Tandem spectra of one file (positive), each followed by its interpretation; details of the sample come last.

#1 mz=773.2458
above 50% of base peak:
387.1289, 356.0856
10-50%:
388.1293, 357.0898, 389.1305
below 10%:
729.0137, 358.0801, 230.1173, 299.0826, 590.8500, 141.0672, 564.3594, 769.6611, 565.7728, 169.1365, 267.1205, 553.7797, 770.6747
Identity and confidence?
Tentative composition C44H37N8O2S2+. Likely class: Thioethers. Retention 236 s.
Fragment ions: m/z 141.0672 C6H9N2O2+

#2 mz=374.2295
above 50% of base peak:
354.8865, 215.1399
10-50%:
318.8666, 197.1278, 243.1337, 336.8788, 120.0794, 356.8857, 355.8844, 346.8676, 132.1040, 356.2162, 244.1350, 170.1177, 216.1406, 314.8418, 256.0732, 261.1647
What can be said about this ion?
Tentative composition C17H32N3O6+. This spectrum alone may not be enough to confirm it. Some main peaks are unassigned, so the spectrum may be mixed. Retention 207 s.

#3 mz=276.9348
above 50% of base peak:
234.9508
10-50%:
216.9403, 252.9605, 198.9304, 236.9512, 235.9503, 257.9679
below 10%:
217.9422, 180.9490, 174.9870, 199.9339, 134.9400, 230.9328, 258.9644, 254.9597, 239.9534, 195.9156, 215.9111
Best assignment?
Likely inorganic or metal-containing ion. Retention 253 s.

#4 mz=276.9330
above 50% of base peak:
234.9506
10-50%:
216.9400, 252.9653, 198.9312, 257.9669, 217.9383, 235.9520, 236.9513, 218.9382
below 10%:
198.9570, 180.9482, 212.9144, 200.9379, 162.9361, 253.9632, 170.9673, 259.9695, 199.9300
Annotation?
Likely inorganic or metal-containing ion. Retention 183 s.

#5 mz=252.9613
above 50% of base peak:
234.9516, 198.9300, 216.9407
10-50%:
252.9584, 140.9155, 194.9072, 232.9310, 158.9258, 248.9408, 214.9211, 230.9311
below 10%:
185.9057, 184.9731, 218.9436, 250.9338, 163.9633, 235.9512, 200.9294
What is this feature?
Losses from the precursor: H2O to 234.9516, 2 H2O to 216.9407, 3 H2O to 198.9300. No formula scored well. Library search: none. Retention 196 s.

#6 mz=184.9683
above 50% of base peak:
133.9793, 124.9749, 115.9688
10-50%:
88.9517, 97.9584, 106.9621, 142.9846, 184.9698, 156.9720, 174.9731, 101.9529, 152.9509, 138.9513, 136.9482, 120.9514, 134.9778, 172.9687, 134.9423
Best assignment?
Likely inorganic or metal-containing ion. Retention 176 s.

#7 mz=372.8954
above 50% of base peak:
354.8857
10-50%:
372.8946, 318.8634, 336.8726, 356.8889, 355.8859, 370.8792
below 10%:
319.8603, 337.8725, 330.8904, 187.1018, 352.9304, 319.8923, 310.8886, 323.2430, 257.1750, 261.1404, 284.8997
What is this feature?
Losses from the precursor: H2O to 354.8857, 2 H2O to 336.8726, 3 H2O to 318.8634. No formula scored well. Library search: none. Retention 151 s.

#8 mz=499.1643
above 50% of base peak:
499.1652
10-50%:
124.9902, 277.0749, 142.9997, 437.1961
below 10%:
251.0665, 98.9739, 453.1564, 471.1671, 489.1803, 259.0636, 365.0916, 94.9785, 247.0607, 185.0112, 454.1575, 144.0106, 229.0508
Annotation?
Losses from the precursor: CO to 471.1671, CH2O2 to 453.1564. No formula scored well. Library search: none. Retention 326 s.

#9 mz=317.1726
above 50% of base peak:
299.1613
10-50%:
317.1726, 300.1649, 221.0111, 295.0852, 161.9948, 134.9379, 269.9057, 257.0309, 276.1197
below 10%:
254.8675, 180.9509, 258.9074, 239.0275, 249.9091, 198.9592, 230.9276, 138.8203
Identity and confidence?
Losses from the precursor: H2O to 299.1613. Ranked ion formulas (unconfirmed): C19H25O4+ 0.27. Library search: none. Retention 303 s.

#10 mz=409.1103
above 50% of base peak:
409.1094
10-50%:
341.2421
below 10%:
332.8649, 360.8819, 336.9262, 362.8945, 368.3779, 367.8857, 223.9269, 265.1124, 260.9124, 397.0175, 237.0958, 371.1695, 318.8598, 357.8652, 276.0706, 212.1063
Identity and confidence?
Ion formula C22H18N4NaOS+; adduct and structure open. This ion alone may not settle the call. Retention 236 s.

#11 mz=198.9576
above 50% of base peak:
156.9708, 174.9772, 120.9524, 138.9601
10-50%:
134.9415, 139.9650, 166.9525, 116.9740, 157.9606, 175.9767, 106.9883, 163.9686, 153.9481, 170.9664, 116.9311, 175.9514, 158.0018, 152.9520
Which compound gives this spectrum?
Likely inorganic or metal-containing ion. Retention 360 s.

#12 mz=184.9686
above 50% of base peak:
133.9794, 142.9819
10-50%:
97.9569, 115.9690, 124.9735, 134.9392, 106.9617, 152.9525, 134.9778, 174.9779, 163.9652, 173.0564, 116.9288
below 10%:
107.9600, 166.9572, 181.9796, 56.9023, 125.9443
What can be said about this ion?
Likely inorganic or metal-containing ion. Retention 282 s.

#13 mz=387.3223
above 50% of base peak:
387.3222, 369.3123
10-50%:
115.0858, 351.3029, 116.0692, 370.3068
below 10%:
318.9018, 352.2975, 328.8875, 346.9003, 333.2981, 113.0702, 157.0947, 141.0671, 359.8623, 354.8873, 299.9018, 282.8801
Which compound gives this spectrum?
Likely formula C21H42N2O4 ([M+H]+, ion C21H43N2O4+). Retention 312 s.
Fragment ions: m/z 113.0702 C5H9N2O+ | m/z 115.0858 C5H11N2O+ | m/z 116.0692 C5H10NO2+ | m/z 141.0671 C6H9N2O2+ | m/z 333.2981 C19H41O4+ (loss of C2H2N2) | m/z 351.3029 C21H39N2O2+ (loss of 2 H2O) | m/z 369.3123 C21H41N2O3+ (loss of H2O) | m/z 387.3222 C21H43N2O4+ (precursor)

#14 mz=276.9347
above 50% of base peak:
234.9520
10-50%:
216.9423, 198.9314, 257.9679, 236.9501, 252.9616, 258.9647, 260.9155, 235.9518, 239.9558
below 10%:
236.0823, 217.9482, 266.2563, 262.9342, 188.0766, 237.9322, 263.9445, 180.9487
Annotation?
Likely inorganic or metal-containing ion. Retention 339 s.

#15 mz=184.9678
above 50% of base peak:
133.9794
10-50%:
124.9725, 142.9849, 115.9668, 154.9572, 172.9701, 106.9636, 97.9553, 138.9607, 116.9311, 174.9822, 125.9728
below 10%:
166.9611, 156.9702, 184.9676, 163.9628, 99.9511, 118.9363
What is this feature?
Likely inorganic or metal-containing ion. Retention 249 s.

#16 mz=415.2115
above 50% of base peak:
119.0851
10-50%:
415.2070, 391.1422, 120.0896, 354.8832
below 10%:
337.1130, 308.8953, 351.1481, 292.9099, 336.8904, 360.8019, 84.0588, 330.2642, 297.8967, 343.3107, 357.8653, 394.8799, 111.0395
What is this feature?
Tentative composition C24H31O6+. Retention 356 s.
Fragment ions: m/z 119.0851 C9H11+

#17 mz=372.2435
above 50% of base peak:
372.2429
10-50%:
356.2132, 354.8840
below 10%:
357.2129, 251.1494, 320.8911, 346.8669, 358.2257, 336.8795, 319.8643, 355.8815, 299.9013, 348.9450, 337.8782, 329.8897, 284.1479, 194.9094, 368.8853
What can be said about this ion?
Tentatively Gentian violet cation, CN(C)c1ccc(C(=C2C=CC(=[N+](C)C)C=C2)c2ccc(N(C)C)cc2)cc1 (C25H30N3, [M]+). Retention 338 s.

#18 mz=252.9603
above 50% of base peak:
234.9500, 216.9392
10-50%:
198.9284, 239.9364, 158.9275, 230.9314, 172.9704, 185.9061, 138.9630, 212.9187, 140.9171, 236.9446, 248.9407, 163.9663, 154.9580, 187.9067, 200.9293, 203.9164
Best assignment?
Losses from the precursor: H2O to 234.9500, 2 H2O to 216.9392, 3 H2O to 198.9284. Ranked ion formulas (unconfirmed): C9H6BrN2O2+ 0.18. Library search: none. Retention 243 s.

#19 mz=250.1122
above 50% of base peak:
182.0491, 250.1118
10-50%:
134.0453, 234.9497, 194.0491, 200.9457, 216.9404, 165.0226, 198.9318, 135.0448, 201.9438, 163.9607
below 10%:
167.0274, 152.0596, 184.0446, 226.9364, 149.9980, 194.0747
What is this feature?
Tentative composition C11H16N5S+. Retention 264 s.
Fragment ions: m/z 134.0453 C5H4N5+ | m/z 165.0226 C6H5N4S+ (loss of C5H11N) | m/z 182.0491 C6H8N5S+ (loss of C5H8) | m/z 194.0491 C7H8N5S+ (loss of C4H8) | m/z 194.0747 C9H12N3S+ (loss of C2H4N2) | m/z 250.1118 C11H16N5S+ (precursor)
Candidates for C11H15N5S [M+H]+, with the chance of each: N-(3-methylbut-2-enyl)-2-methylsulfanyl-7H-purin-6-amine, CSc1nc(NCC=C(C)C)c2[nH]cnc2n1 (0.39) | not listed (0.61)

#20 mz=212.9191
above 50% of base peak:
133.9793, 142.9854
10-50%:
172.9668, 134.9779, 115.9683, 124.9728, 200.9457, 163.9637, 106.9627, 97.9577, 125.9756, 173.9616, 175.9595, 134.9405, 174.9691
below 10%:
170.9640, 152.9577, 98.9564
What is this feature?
Likely inorganic or metal-containing ion. Retention 160 s.

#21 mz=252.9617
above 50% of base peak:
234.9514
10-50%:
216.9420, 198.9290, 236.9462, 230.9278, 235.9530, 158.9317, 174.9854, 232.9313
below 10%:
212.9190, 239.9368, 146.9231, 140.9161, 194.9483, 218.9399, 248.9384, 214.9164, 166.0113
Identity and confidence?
Likely inorganic or metal-containing ion. Retention 163 s.

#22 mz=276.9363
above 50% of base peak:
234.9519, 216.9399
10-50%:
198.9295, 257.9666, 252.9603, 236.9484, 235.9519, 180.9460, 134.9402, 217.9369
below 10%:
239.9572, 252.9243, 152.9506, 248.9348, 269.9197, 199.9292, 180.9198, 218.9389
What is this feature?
Likely inorganic or metal-containing ion. Retention 378 s.

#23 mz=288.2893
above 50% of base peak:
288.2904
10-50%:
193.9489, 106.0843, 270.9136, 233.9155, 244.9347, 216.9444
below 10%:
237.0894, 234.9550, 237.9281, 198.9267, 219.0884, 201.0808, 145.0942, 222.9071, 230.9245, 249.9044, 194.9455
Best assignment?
Tentative composition C17H38NO2+. A better scan would help confirm this. Retention 297 s.

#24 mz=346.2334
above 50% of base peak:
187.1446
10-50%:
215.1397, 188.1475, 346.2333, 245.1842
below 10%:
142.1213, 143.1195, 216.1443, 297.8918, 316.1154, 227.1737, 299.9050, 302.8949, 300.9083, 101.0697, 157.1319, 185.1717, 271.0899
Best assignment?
Tentative composition C16H32N3O5+. Retention 205 s.
Fragment ions: m/z 101.0697 C4H9N2O+ | m/z 142.1213 C8H16NO+ | m/z 143.1195 C7H15N2O+ | m/z 187.1446 C9H19N2O2+ | m/z 215.1397 C10H19N2O3+ | m/z 227.1737 C12H23N2O2+ | m/z 245.1842 C12H25N2O3+ | m/z 346.2333 C16H32N3O5+ (precursor)
Candidates for C16H31N3O5 [M+H]+, with the chance of each: Thr-Ile-Leu, CCC(C)C(NC(=O)C(N)C(C)O)C(=O)NC(CC(C)C)C(=O)O (0.15) | Thr-Leu-Ile, CCC(C)C(NC(=O)C(CC(C)C)NC(=O)C(N)C(C)O)C(=O)O (0.11) | Thr-Leu-Leu, CC(C)CC(NC(=O)C(CC(C)C)NC(=O)C(N)C(C)O)C(=O)O (0.08) | Thr-Ile-Ile, CCC(C)C(NC(=O)C(NC(=O)C(N)C(C)O)C(C)CC)C(=O)O (0.07) | not listed (0.59)

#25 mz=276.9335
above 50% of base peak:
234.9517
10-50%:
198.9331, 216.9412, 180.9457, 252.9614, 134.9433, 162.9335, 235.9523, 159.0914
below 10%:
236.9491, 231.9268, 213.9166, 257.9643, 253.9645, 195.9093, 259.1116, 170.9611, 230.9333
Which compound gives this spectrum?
Likely inorganic or metal-containing ion. Retention 146 s.

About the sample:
MS platform: maXis
Preparation in this study: Tooth scrapings extracted with 2:1:1 methanol-acetonitrile-water, sonicated, dried, redissolved in 80% methanol; UPLC Kinetex C18, maXis Q-TOF, positive ESI, m/z 50-2000, data-dependent MS/MS.
Time: baseline (visit 1)
Method: C18 reversed-phase UPLC, maXis Q-TOF, positive ESI
Clinical group: chronic periodontitis
Title: Periodontitis
MassIVE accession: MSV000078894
